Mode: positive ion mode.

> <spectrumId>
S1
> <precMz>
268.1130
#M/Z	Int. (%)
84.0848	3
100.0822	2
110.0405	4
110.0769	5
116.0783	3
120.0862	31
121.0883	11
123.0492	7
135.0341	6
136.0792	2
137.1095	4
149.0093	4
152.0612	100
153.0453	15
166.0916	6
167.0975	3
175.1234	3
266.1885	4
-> Tentative formulas, best first: C12H18N3O2S+ (66% of fragment height). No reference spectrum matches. Retention time: 65 s.

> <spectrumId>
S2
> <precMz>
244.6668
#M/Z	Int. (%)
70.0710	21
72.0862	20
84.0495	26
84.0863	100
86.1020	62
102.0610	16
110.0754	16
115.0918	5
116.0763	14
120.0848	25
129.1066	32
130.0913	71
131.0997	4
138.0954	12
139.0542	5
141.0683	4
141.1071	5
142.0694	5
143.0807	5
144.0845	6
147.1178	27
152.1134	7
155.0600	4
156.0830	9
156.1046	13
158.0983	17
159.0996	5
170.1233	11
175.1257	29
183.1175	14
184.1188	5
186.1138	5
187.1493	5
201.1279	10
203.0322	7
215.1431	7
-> No formula scored well. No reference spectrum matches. Retention time: 159 s.

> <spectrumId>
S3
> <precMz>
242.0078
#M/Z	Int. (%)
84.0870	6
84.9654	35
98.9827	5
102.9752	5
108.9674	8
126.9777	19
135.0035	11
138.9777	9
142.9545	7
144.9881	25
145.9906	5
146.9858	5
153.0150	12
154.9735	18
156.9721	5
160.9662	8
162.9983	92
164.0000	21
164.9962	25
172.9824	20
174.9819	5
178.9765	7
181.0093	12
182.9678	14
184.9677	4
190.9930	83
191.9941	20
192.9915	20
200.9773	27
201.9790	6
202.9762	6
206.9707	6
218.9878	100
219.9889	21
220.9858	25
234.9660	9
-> Likely inorganic or metal-containing ion. Estimated probability 0.80. Retention time: 19 s.

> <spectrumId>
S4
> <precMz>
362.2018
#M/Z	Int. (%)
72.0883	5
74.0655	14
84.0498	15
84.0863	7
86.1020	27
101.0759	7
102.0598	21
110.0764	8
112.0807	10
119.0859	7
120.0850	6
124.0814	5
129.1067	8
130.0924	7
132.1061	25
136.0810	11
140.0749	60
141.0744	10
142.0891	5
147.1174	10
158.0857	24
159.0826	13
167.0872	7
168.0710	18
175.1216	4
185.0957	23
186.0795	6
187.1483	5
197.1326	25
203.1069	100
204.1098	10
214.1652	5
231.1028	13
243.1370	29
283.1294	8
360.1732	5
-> Best ion formula, uncertain: C16H29N2O7+. What was isolated is the M+1 isotope of that ion. Estimated probability 0.52. Retention time: 164 s.

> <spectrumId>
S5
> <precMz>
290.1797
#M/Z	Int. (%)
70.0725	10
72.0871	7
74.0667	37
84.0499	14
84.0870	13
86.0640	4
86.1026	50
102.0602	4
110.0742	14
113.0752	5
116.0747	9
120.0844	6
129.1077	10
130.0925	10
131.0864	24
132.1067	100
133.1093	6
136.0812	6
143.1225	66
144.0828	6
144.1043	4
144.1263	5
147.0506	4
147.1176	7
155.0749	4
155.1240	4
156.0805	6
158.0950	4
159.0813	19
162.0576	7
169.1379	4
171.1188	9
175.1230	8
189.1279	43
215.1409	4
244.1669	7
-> No formula scored well. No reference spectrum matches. Retention time: 159 s.

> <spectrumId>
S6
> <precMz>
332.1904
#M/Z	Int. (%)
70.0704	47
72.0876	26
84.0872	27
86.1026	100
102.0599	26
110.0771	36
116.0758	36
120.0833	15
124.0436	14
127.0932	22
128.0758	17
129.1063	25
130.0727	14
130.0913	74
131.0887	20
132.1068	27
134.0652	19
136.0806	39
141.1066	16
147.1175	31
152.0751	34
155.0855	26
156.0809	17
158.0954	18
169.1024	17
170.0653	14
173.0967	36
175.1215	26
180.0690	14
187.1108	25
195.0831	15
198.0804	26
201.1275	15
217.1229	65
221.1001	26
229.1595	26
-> Best ion formula, uncertain: C19H26NO4+. A better scan would help confirm this. Some main peaks are unassigned, so the spectrum may be mixed. Retention time: 166 s.

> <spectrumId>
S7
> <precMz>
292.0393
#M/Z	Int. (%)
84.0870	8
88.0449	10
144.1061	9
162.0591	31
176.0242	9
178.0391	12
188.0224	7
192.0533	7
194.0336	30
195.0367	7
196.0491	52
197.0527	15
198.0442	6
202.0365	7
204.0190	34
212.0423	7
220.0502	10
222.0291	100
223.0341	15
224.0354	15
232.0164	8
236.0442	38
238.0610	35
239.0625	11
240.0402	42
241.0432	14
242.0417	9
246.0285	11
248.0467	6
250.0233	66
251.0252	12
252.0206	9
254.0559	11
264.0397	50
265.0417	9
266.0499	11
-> Likely metal adduct ion. Estimated probability 0.74. Retention time: 41 s.

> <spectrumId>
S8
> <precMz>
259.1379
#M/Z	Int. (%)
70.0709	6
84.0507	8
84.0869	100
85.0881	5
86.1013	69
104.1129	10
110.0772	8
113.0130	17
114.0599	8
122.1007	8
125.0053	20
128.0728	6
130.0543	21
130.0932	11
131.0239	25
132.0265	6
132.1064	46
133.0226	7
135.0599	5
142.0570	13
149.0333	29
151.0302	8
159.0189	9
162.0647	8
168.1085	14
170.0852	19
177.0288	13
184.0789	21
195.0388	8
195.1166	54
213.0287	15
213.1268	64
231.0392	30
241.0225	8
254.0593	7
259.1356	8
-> Mass differences fit C5H7NO3 to 130.0932. No formula scored well. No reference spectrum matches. Retention time: 31 s.

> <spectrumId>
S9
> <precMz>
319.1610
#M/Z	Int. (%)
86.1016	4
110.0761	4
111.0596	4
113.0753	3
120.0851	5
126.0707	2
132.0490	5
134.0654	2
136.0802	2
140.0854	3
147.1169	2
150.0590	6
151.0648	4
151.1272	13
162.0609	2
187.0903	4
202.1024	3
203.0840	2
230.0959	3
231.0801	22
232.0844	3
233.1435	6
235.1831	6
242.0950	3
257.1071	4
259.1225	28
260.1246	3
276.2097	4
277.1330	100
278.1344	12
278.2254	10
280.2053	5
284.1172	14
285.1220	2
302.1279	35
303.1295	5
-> Likely metal adduct ion. Estimated probability 0.55. Retention time: 178 s.

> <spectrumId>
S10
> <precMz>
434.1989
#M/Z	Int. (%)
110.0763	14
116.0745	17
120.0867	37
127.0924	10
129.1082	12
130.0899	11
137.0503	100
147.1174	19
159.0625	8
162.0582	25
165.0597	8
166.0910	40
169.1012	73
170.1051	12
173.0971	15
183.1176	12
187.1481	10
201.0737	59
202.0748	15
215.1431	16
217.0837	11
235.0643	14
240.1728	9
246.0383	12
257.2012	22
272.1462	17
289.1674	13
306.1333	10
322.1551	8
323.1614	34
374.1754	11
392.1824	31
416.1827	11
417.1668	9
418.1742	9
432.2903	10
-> Mass differences fit C2H4O2 to 374.1754, C6H10O5 to 272.1462. No formula scored well. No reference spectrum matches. Retention time: 55 s.

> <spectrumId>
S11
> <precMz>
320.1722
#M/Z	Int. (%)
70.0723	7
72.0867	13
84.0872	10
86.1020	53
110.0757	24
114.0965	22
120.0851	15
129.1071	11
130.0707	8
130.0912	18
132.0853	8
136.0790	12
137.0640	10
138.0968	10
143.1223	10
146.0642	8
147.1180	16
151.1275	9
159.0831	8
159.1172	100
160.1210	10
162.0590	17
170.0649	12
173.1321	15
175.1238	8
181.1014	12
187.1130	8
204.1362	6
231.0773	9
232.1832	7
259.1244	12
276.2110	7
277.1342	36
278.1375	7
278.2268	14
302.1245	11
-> By mass alone: 147.1180 C11H15+. No formula scored well. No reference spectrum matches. Retention time: 184 s.

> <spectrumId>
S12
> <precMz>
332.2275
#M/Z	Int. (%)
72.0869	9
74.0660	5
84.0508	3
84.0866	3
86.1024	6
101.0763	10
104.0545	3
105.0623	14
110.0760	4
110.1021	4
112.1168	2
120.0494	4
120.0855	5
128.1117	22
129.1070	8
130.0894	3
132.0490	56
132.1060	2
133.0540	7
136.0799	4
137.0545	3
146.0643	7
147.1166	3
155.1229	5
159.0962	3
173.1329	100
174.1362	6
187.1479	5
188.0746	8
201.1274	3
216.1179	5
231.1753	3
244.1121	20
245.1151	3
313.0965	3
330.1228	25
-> Tentative formulas, best first: C17H34NO3S+ (58% of fragment height). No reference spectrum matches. Retention time: 184 s.

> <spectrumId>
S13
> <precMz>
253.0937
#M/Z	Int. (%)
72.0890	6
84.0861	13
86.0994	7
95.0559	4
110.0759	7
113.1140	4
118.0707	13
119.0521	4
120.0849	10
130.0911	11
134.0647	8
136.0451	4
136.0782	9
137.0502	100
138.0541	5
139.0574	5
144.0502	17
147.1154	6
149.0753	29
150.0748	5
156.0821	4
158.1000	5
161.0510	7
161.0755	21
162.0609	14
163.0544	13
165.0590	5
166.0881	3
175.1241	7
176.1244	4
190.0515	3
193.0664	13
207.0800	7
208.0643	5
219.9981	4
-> Ion formula C10H13N4O4+; adduct and structure open. A better scan would help confirm this. Some main peaks are unassigned, so the spectrum may be mixed. Retention time: 60 s.

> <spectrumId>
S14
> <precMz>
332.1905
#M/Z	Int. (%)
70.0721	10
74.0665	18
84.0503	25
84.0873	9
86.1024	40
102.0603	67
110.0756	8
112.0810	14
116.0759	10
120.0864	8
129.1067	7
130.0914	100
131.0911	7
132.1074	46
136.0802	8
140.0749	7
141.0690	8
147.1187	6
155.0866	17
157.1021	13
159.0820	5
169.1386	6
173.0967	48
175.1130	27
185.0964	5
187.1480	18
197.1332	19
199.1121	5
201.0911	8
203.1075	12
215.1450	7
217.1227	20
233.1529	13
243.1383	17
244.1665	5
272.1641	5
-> By mass alone: 157.1021 C12H13+, 155.0866 C12H11+, 147.1187 C11H15+. No formula scored well. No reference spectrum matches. Retention time: 163 s.

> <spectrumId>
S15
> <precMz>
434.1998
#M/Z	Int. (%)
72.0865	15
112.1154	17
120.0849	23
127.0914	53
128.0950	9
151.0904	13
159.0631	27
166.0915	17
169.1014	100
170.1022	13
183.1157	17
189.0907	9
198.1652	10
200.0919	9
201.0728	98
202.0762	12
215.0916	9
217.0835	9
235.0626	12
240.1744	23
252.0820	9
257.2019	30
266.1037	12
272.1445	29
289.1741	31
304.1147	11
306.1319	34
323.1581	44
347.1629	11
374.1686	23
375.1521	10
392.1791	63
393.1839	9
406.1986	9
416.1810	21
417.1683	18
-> Mass differences fit C6H10O5 to 272.1445. No formula scored well. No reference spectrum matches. Retention time: 68 s.

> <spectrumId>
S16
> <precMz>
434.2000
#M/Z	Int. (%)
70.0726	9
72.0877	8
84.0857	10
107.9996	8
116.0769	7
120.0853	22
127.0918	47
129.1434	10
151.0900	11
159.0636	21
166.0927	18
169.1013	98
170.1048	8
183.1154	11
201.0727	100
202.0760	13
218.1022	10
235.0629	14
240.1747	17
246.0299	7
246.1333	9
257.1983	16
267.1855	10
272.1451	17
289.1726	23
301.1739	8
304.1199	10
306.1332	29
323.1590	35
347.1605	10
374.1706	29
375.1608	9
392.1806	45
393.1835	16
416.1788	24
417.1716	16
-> Mass differences fit NH3 to 417.1716, C6H10O5 to 272.1451. No formula scored well. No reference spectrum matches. Retention time: 66 s.

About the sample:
Organism or sample type: Mus musculus
Mass spectrometer: impact
Preparation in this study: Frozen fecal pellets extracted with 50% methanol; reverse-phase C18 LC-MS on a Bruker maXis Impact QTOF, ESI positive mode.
Material: feces
Method: LC-MS C18 positive ESI, maXis Impact
Health: healthy
Treatment: uninfected control
Infection phase: post
Latitude and longitude as deposited: 32.84 N, 117.26 W
Time: day 7 post-infection
Extract: 50% methanol
Tags: Chagas, fecal, Trypanosoma cruzi
Accession: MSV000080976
